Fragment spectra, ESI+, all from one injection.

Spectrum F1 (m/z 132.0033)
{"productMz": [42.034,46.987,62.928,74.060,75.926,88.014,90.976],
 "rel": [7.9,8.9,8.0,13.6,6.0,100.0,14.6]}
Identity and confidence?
Reads as inorganic or metal-containing ion. This scan alone may not settle the call. RT = 566 s

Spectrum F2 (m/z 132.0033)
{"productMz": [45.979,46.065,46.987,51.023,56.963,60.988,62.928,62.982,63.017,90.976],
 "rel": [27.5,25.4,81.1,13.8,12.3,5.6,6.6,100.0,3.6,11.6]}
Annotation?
Reads as inorganic or metal-containing ion. RT = 566 s

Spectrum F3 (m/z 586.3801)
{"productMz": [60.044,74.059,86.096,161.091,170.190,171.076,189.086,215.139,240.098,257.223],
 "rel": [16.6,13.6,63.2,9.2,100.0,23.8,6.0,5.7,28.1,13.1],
 "ann": ["C2H6NO+","C3H8NO+","C5H12N+","C6H13N2O3+","C11H24N+","C7H11N2O3+","C7H13N2O4+","C10H19N2O3+","C10H14N3O4+","C14H29N2O2+"]}
What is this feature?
Ion C28H52N5O8+, likely [M+H]+ of C28H51N5O8; structure open. Likely class: Carboxylic acids and derivatives. This scan alone may not settle the call. RT = 566 s

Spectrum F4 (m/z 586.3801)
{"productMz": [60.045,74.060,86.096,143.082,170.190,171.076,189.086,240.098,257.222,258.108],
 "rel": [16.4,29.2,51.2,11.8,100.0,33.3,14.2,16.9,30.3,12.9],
 "ann": ["C2H6NO+","C3H8NO+","C5H12N+","C6H11N2O2+","C11H24N+","C7H11N2O3+","C7H13N2O4+","C10H14N3O4+","C14H29N2O2+","C10H16N3O5+"]}
Identity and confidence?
Ion C28H52N5O8+, likely [M+H]+ of C28H51N5O8; structure open. Likely class: Carboxylic acids and derivatives. This scan alone may not settle the call. RT = 568 s

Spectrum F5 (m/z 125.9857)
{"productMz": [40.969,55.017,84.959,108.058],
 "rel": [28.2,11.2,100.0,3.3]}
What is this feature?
Reads as inorganic or metal-containing ion. RT = 568 s

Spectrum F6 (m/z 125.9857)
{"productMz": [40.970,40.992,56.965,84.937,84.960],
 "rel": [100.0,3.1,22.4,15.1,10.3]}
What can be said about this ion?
Reads as inorganic or metal-containing ion. RT = 568 s

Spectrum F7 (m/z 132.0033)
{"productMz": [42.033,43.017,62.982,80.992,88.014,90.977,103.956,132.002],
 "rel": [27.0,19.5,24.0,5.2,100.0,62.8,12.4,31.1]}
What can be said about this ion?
Reads as inorganic or metal-containing ion. This scan alone may not settle the call. RT = 568 s

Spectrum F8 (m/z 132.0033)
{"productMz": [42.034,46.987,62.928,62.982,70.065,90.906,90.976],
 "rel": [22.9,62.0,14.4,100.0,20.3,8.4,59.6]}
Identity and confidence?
Reads as inorganic or metal-containing ion. RT = 569 s

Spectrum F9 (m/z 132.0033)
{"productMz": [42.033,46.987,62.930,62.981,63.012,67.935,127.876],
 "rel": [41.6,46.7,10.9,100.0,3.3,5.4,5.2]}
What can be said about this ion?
Reads as inorganic or metal-containing ion. RT = 569 s

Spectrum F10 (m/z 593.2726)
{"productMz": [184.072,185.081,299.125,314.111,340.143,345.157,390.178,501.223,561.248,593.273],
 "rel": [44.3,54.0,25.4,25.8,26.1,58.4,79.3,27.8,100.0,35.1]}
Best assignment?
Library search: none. No formula scored well. Mass differences fit CH4O to 561.248. RT = 569 s

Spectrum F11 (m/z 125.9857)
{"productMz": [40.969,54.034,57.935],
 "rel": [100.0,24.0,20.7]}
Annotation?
Reads as inorganic or metal-containing ion. This scan alone may not settle the call. RT = 570 s

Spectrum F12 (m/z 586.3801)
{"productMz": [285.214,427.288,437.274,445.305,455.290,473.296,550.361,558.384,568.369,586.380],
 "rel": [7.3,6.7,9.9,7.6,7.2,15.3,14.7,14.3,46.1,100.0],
 "ann": ["","","C22H37N4O5+ (C6H15NO3 lost)","C26H41N2O4+ (C2H11N3O4 lost)","C27H39N2O4+ (CH13N3O4 lost)","C22H41N4O7+ (C6H11NO lost)","C28H48N5O6+ (2 H2O lost)","C27H52N5O7+ (CO lost)","C28H50N5O7+ (H2O lost)","C28H52N5O8+ (precursor)"]}
Identity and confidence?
Ion C28H52N5O8+, likely [M+H]+ of C28H51N5O8; structure open. Likely class: Carboxylic acids and derivatives. This scan alone may not settle the call. RT = 570 s

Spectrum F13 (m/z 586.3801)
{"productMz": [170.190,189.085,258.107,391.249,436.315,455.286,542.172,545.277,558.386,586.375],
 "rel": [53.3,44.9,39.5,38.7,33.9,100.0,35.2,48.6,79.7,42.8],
 "ann": ["C11H24N+","","C10H16N3O5+","C23H35O5+ (C5H17N5O3 lost)","","C22H39N4O6+ (C6H13NO2 lost)","","","C27H52N5O7+ (CO lost)","C28H52N5O8+ (precursor)"]}
Annotation?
Ion C28H52N5O8+, likely [M+H]+ of C28H51N5O8; structure open. Likely class: Carboxylic acids and derivatives. This scan alone may not settle the call. RT = 570 s

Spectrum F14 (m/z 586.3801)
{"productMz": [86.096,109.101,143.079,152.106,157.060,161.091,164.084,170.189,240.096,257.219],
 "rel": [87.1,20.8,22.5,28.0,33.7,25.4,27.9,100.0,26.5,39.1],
 "ann": ["C5H12N+","C8H13+","","C9H14NO+","C6H9N2O3+","C6H13N2O3+","C10H12O2+•","C11H24N+","C10H14N3O4+",""]}
Annotation?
Ion C28H52N5O8+, likely [M+H]+ of C28H51N5O8; structure open. Likely class: Carboxylic acids and derivatives. This scan alone may not settle the call. RT = 570 s

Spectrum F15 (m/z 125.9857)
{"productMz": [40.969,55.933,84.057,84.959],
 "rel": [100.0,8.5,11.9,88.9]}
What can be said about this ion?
Reads as inorganic or metal-containing ion. RT = 571 s

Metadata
Species: Aspergillus section Flavi
Instrument: Agilent Quadrupole Time-of-Flight LC/MS
Material: agar culture plugs
Time: 7 days
Medium: Czapek yeast agar (CYA)
Extract: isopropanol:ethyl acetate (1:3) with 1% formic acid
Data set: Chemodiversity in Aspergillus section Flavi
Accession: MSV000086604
